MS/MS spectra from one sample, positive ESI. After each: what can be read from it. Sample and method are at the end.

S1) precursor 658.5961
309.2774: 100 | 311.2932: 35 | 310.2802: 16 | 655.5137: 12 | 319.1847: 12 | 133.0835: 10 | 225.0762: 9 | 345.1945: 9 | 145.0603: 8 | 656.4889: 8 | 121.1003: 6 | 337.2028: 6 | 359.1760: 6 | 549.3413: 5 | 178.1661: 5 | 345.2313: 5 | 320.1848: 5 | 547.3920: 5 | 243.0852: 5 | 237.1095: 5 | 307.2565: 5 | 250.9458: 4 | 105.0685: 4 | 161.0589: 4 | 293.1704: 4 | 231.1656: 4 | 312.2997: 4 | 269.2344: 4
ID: Formula candidates: C39H80NO6+, score 0.61. The first would be C39H76O6 as [M+NH4]+. Under C39H80NO6+: assigned ions: 311.2932 C20H39O2+, 309.2774 C20H37O2+, 161.0589 C10H9O2+, 121.1003 C9H13+. It comes off at 11.4 min.

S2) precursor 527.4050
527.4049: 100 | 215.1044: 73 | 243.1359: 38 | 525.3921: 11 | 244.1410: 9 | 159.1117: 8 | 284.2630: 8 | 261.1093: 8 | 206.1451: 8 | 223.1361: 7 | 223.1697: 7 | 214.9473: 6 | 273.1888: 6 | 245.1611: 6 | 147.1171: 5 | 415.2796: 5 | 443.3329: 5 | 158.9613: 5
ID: Tentative composition C32H56NaO4+. This ion alone may not settle the call. (p = 0.76). It comes off at 11.5 min.
Assigned peaks: 147.1171 C11H15+; 215.1044 C12H16NaO2+; 223.1697 C14H23O2+; 243.1359 C14H20NaO2+; 261.1093 C13H18NaO4+; 415.2796 C24H40NaO4+; 527.4049 precursor

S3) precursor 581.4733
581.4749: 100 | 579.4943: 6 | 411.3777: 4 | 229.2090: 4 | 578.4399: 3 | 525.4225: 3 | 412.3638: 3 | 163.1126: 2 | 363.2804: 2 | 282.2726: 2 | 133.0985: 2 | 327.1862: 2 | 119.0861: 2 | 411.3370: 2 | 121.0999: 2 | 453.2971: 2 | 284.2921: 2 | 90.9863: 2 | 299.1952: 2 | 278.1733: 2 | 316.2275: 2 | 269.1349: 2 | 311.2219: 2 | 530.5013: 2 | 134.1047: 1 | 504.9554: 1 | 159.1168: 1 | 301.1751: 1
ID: Tentative composition C33H66NaO6+. This ion alone may not settle the call. It comes off at 11.6 min.

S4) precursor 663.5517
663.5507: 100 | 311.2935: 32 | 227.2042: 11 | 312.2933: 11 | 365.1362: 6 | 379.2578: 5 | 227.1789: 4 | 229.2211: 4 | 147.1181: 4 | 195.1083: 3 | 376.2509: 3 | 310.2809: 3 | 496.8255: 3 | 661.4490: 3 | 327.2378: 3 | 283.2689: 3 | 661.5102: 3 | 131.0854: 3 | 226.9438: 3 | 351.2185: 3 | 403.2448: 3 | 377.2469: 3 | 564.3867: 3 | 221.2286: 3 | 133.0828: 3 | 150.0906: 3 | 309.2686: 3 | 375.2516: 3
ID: Tentative composition C41H75O6+. A better scan would help confirm this. It comes off at 11.8 min.

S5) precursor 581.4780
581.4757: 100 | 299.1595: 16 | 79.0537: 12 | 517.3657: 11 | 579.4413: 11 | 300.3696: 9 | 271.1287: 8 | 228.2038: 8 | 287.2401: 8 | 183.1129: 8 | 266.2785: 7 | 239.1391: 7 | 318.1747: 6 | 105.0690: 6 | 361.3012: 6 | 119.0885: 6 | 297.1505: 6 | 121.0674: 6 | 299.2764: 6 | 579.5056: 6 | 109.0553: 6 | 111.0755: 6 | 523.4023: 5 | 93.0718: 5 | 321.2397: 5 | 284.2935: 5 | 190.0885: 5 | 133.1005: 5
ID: Small ions: 133.1005 C10H13+, 105.0690 C8H9+, 79.0537 C6H7+. It comes off at 11.4 min.

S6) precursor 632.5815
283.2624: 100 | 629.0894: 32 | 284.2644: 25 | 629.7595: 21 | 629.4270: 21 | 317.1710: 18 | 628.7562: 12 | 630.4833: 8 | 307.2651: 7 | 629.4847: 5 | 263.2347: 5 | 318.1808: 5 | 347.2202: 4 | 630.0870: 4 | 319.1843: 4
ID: Tentative composition C37H78NO6+. Some main peaks are unassigned, so the spectrum may be mixed. It comes off at 11.5 min.

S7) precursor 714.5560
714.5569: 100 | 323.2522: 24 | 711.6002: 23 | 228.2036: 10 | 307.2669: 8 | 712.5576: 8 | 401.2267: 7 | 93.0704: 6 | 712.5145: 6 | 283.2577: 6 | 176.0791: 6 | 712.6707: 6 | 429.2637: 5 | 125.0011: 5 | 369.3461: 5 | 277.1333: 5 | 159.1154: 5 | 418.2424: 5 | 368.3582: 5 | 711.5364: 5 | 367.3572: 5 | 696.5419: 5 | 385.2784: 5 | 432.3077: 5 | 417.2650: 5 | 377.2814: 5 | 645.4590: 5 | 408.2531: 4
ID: Small ions: 93.0704 C7H9+. It comes off at 11.3 min.

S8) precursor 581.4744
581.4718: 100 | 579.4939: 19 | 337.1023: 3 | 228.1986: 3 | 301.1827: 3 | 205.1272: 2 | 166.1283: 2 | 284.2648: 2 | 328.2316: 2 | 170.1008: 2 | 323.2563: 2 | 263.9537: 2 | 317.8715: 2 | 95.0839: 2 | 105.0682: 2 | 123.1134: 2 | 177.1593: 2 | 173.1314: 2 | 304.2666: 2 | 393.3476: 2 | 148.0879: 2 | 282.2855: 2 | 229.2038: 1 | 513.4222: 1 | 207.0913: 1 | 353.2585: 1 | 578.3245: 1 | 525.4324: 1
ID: Tentative composition C33H66NaO6+. This ion alone may not settle the call. It comes off at 11.8 min.

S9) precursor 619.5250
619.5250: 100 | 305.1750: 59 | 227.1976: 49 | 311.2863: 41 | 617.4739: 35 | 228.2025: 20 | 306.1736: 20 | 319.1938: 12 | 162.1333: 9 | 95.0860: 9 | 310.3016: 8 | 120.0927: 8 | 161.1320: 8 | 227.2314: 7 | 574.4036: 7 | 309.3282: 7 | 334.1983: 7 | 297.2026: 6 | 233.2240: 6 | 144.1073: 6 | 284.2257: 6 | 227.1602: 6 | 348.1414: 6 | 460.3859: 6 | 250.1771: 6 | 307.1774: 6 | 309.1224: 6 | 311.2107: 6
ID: Tentative composition C37H72NaO5+. This ion alone may not settle the call. It comes off at 11.8 min.

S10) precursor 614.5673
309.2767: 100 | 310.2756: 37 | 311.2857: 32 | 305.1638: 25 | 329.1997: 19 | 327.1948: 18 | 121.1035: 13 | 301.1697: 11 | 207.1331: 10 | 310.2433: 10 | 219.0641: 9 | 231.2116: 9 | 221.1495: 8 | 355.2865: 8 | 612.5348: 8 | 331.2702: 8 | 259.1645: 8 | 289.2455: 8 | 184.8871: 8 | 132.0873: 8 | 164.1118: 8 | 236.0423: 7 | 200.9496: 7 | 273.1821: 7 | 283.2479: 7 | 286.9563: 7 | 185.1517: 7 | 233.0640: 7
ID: Tentative composition C37H76NO5+. A better scan would help confirm this. It comes off at 11.8 min.

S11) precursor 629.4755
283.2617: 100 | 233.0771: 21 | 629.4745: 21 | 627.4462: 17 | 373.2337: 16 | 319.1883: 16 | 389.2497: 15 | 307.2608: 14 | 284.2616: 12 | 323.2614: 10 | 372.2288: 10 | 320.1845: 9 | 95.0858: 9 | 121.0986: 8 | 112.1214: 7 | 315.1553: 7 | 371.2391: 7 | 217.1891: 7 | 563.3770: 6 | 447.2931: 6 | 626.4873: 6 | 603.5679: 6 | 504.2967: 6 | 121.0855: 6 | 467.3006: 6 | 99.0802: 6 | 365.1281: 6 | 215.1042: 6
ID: Small ions: 121.0855 C5H13O3+, 99.0802 C6H11O+, 95.0858 C7H11+. It comes off at 11.1 min.

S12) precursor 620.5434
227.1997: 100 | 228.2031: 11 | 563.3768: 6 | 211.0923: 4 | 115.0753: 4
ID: Tentatively CCCCCCCCCCCCCOCCOCCOCCOCCOCCOC(=O)CCCCCCCCCCC or a related isomer (C35H70O7, [M+NH4]+). (p = 0.53). It comes off at 11.5 min.
Possible structures for C35H70O7 [M+NH4]+ (probability): 0.53 CCCCCCCCCCCCCOCCOCCOCCOCCOCCOC(=O)CCCCCCCCCCC; 0.47 not listed
Assigned peaks: 115.0753 C6H11O2+; 227.1997 C14H27O2+

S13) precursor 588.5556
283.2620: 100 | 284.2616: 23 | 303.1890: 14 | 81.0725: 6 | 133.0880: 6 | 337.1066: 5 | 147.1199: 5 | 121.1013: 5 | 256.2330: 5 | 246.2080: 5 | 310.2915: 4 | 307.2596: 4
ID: C35H74NO5+; most likely C35H70O5 as [M+NH4]+. No structure assigned. (p = 0.82). It comes off at 11.4 min.
Possible structures for C35H70O5 [M+NH4]+ (probability): 0.52 2-[2-(2-tridecoxyethoxy)ethoxy]ethyl hexadecanoate, CCCCCCCCCCCCCCCC(=O)OCCOCCOCCOCCCCCCCCCCCCC; 0.48 not listed
Assigned peaks: 121.1013 C9H13+; 283.2620 C18H35O2+

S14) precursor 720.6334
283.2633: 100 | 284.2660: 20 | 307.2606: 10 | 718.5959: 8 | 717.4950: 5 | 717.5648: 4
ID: Formula candidates: C41H86NO8+, score 0.24. It comes off at 11.3 min.

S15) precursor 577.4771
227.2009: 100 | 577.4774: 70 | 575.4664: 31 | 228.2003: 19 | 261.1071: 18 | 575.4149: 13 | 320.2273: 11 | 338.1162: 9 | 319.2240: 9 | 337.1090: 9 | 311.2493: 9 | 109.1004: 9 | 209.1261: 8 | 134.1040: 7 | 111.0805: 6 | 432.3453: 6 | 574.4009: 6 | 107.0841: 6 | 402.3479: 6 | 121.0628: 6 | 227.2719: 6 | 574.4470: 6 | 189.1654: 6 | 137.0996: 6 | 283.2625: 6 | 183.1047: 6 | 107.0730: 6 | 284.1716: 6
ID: Small ions: 111.0805 C7H11O+, 109.1004 C8H13+. It comes off at 11.4 min.

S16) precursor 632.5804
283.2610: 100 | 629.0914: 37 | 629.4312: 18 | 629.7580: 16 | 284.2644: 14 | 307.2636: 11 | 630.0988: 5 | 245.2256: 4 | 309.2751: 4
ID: Tentative composition C37H78NO6+. (p = 0.62). It comes off at 11.4 min.
Possible structures for C37H74O6 [M+NH4]+ (probability): 0.49 CCCCCCCCCCCCCCCC(=O)OCCOCCOCCOCCOCCCCCCCCCCCCC; 0.51 not listed
Assigned peaks: 245.2256 C18H29+; 283.2610 C18H35O2+; 307.2636 C20H35O2+

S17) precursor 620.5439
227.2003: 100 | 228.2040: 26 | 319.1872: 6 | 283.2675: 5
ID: Tentatively CCCCCCCCCCCCCOCCOCCOCCOCCOCCOC(=O)CCCCCCCCCCC or a related isomer (C35H70O7, [M+NH4]+). (p = 0.56). It comes off at 11.5 min.
Possible structures for C35H70O7 [M+NH4]+ (probability): 0.56 CCCCCCCCCCCCCOCCOCCOCCOCCOCCOC(=O)CCCCCCCCCCC; 0.44 not listed
Assigned peaks: 227.2003 C14H27O2+

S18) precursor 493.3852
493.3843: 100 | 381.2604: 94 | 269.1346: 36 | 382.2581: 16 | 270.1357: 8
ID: C28H54NaO5+; most likely C28H54O5 as [M+Na]+. No structure assigned. (p = 0.83). It comes off at 11.2 min.
Possible structures for C28H54O5 [M+Na]+ (probability): 0.21 2-ethylhexyl 6-[6-(2-ethylhexoxy)-6-oxohexoxy]hexanoate, CCCCC(CC)COC(=O)CCCCCOCCCCCC(=O)OCC(CC)CCCC; 0.03 CCCCC(CC)COC(=O)CC(OCC(CC)CCCC)C(=O)OCC(CC)CCCC (in silico); 0.76 not listed
Assigned peaks: 269.1346 C12H22NaO5+; 381.2604 C20H38NaO5+; 493.3843 precursor

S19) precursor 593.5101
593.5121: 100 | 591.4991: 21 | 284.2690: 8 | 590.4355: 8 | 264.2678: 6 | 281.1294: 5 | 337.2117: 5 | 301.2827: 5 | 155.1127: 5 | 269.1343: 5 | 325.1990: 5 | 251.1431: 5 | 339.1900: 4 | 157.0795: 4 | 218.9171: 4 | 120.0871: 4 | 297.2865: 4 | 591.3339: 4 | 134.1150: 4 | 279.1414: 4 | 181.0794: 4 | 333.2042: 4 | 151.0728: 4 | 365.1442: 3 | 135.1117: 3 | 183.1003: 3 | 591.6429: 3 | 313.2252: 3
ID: Tentative composition C35H70NaO5+. This ion alone may not settle the call. It comes off at 11.3 min.

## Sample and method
Source: Homo sapiens
MS platform: maXis
Study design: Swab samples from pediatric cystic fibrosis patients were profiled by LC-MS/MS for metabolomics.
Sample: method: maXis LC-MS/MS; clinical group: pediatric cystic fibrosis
Study: Pediatric CF samples
Keywords: Cystic fibrosis, pediatric
